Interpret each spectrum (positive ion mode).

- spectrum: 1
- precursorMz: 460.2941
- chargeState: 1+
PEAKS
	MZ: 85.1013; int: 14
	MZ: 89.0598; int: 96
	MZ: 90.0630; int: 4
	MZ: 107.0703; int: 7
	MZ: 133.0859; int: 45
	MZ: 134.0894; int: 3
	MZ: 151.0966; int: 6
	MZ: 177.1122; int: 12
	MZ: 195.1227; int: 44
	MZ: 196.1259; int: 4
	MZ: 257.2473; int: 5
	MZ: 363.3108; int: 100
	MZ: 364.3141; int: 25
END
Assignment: [M+NH4]+ of C20H42O8S; probably CCCCCCCCCCCCOCCOCCOCCOCCOS(=O)(=O)O or a near isomer. Confidence 0.75. Retention time: 344 s.
Possible structures for C20H42O8S [M+NH4]+ (probability): CCCCCCCCCCCCOCCOCCOCCOCCOS(=O)(=O)O (75%); not listed (25%)
Fragment ions: 363.3108 C20H43O5+ (H3NO3S lost); 257.2473 C16H33O2+; 195.1227 C8H19O5+; 177.1122 C8H17O4+; 151.0966 C6H15O4+; 133.0859 C6H13O3+; 107.0703 C4H11O3+; 89.0598 C4H9O2+; 85.1013 C6H13+

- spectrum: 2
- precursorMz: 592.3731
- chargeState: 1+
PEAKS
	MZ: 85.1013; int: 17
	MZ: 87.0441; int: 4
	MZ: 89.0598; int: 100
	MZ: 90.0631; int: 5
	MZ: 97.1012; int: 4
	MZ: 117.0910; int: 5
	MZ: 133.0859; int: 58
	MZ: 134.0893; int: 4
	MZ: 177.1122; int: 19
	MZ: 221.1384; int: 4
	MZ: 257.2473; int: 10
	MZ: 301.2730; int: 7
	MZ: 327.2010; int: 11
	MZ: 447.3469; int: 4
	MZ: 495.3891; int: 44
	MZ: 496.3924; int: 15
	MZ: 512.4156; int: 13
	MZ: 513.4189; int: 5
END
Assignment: [M+NH4]+ of C26H54O11S; a weak lead is CCCCCCCCCCCCOCCOCCOCCOCCOCCOCCOCCOS(=O)(=O)O or something close to it. Confidence 0.57. Retention time: 345 s.
Possible structures for C26H54O11S [M+NH4]+ (probability): CCCCCCCCCCCCOCCOCCOCCOCCOCCOCCOCCOS(=O)(=O)O (57%); not listed (43%)
Fragment ions: 495.3891 C26H55O8+ (H3NO3S lost); 327.2010 C14H31O8+; 301.2730 C18H37O3+; 257.2473 C16H33O2+; 177.1122 C8H17O4+; 133.0859 C6H13O3+; 117.0910 C6H13O2+; 97.1012 C7H13+; 89.0598 C4H9O2+; 85.1013 C6H13+

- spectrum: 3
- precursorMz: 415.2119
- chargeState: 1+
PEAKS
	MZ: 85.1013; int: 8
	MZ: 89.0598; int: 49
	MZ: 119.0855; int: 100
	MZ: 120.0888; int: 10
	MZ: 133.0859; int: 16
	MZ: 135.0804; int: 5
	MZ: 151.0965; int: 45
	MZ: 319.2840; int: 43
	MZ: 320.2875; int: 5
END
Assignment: Tentative composition C24H31O6+. Confidence 0.83. Retention time: 340 s.
Fragment ions: 151.0965 C6H15O4+; 135.0804 C9H11O+; 119.0855 C9H11+; 85.1013 C6H13+

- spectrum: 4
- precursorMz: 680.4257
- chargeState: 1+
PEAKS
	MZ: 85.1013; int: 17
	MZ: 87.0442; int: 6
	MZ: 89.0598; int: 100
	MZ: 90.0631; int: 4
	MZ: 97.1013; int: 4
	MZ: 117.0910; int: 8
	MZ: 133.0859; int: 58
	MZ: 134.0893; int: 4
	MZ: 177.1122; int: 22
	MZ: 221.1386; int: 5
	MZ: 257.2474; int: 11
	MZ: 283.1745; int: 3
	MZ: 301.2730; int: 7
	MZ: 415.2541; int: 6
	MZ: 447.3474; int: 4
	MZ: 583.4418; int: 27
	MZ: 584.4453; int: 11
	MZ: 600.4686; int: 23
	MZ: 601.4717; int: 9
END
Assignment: [M+NH4]+ of C30H62O13S; a weak lead is CCCCCCCCCCCCOCCOCCOCCOCCOCCOCCOCCOCCOCCOS(=O)(=O)O or something close to it. Confidence 0.53. Retention time: 348 s.
Possible structures for C30H62O13S [M+NH4]+ (probability): CCCCCCCCCCCCOCCOCCOCCOCCOCCOCCOCCOCCOCCOS(=O)(=O)O (53%); not listed (47%)
Fragment ions: 583.4418 C30H63O10+ (H3NO3S lost); 415.2541 C18H39O10+; 301.2730 C18H37O3+; 257.2474 C16H33O2+; 221.1386 C10H21O5+; 177.1122 C8H17O4+; 133.0859 C6H13O3+; 117.0910 C6H13O2+; 89.0598 C4H9O2+; 87.0442 C4H7O2+; 85.1013 C6H13+

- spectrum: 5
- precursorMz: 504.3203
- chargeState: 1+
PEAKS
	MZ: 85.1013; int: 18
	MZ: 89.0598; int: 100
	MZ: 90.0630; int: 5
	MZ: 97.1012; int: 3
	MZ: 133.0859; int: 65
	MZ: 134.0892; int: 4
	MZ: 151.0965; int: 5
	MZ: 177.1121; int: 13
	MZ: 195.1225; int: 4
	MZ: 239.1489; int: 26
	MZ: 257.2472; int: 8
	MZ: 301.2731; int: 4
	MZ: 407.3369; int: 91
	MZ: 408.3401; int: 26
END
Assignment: [M+NH4]+ of C22H46O9S; probably C12-alkyl-5-ethoxy-sulfate, CCCCCCCCCCCCOCCOCCOCCOCCOCCOS(=O)(=O)O or a near isomer. Class: Organic sulfuric acids and derivatives. Confidence 0.74. Retention time: 347 s.
Possible structures for C22H46O9S [M+NH4]+ (probability): C12-alkyl-5-ethoxy-sulfate, CCCCCCCCCCCCOCCOCCOCCOCCOCCOS(=O)(=O)O (74%); not listed (26%)
Fragment ions: 407.3369 C22H47O6+ (H3NO3S lost); 257.2472 C16H33O2+; 239.1489 C10H23O6+; 177.1121 C8H17O4+; 151.0965 C6H15O4+; 133.0859 C6H13O3+; 89.0598 C4H9O2+; 85.1013 C6H13+

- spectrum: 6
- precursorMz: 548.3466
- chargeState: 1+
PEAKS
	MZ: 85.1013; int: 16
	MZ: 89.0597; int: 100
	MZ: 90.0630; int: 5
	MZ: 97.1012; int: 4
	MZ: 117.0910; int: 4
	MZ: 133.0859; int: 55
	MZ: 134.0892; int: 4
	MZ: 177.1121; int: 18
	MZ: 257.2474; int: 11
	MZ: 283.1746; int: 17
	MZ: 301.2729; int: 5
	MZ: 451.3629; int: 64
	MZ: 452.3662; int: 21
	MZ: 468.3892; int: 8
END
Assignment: [M+NH4]+ of C24H50O10S; a weak lead is CCCCCCCCCCCCOCCOCCOCCOCCOCCOCCOS(=O)(=O)O or something close to it. Confidence 0.70. Retention time: 351 s.
Possible structures for C24H50O10S [M+NH4]+ (probability): CCCCCCCCCCCCOCCOCCOCCOCCOCCOCCOS(=O)(=O)O (70%); not listed (30%)
Fragment ions: 451.3629 C24H51O7+ (H3NO3S lost); 301.2729 C18H37O3+; 283.1746 C12H27O7+; 257.2474 C16H33O2+; 177.1121 C8H17O4+; 133.0859 C6H13O3+; 89.0597 C4H9O2+; 85.1013 C6H13+

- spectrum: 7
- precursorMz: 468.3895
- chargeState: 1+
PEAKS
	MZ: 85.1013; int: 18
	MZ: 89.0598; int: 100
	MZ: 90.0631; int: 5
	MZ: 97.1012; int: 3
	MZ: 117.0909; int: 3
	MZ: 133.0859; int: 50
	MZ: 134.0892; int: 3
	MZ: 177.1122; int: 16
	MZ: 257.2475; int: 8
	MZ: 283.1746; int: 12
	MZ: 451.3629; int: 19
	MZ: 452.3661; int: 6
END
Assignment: Likely formula C24H50O7 ([M+NH4]+, ion C24H54NO7+). Confidence 0.81. Retention time: 351 s.
Possible structures for C24H50O7 [M+NH4]+ (probability): Hexaethylene glycol monododecyl ether, CCCCCCCCCCCCOCCOCCOCCOCCOCCOCCO (20%); CCCCCCCCCCC(C)OCCOCCOCCOCCOCCOCCO (in silico) (5%); not listed (75%)
Fragment ions: 451.3629 C24H51O7+ (NH3 lost); 283.1746 C12H27O7+; 257.2475 C16H33O2+; 85.1013 C6H13+

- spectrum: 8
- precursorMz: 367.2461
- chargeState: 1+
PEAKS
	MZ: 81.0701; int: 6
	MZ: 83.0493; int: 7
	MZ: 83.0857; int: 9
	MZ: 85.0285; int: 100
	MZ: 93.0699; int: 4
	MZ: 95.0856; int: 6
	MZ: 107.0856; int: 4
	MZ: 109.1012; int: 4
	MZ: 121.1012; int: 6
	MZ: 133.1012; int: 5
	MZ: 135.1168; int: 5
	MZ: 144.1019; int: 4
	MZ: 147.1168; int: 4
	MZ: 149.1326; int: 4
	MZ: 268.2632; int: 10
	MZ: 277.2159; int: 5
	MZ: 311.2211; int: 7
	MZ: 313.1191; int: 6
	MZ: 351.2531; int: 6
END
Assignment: Tentative composition C19H36NaO5+. This scan alone may not settle the call. Confidence 0.76. Retention time: 340 s.
Fragment ions: 277.2159 C18H29O2+ (CH7NaO3 lost); 147.1168 C11H15+; 133.1012 C10H13+; 109.1012 C8H13+; 95.0856 C7H11+; 85.0285 C4H5O2+; 83.0857 C6H11+; 83.0493 C5H7O+; 81.0701 C6H9+

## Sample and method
The study covers: Homo sapiens, Propionibacterium acnes
MS platform: Q Exactive
Preparation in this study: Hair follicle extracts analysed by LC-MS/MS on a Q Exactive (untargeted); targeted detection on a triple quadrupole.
Material: hair follicle extract
Project: hair follicles propimycin detection
MassIVE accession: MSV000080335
